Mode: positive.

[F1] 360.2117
> 60 % | 133.0844 [C6H13O3+]
25–60 % | 89.0599 [C4H9O2+] / 177.1112 [C8H17O4+]
5–25 % | 87.0435 [C4H7O2+] / 163.0352 [C4H7N2O5+] / 163.0744 [C10H11O2+] / 178.1141 / 221.1368 [C10H21O5+] / 222.1364 / 233.0627 / 239.1510 [C13H21NO3+•] / 247.0896 [C9H15N2O6+] / 311.0979 / 329.1112
Annotation: Tentative composition C16H30N3O6+. The call may need more than this one scan. (p = 0.67). RT 3.7 min.

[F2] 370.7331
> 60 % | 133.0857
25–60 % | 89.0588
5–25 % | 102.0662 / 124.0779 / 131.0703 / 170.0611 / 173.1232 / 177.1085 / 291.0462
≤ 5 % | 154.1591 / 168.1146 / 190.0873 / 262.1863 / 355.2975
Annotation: Fragments with one fitting formula: 131.0703 C6H11O3+, 89.0588 C4H9O2+. Formula: undetermined. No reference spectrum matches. RT 3.7 min.

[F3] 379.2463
> 60 % | 133.0852
25–60 % | 89.0605 / 177.1105
5–25 % | 120.0800 / 131.0694 [C6H11O3+] / 134.0897 / 180.0994 / 221.1352 / 239.1457
≤ 5 % | 117.0862 / 176.1067 / 233.1550 / 251.0742 / 283.1800
Annotation: Tentative composition C22H35O5+. (p = 0.53). RT 3.8 min.

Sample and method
Organisms in the study include: Homo sapiens, Bacteria
Instrument: Orbitrap Fusion
Preparation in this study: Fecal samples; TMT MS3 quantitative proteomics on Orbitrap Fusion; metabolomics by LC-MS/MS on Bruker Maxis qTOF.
Title: UC Severity Multiomics MSV000082094
Repository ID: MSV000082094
